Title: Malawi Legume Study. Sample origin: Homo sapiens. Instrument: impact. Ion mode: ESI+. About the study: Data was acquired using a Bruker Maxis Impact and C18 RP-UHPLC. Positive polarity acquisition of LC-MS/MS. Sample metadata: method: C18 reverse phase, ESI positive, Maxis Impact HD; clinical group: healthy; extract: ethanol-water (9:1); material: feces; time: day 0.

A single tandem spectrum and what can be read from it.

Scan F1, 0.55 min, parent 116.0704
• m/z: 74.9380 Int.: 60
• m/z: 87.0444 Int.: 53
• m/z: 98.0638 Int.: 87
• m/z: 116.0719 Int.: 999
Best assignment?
Ion formula C5H10NO2+; adduct and structure open.
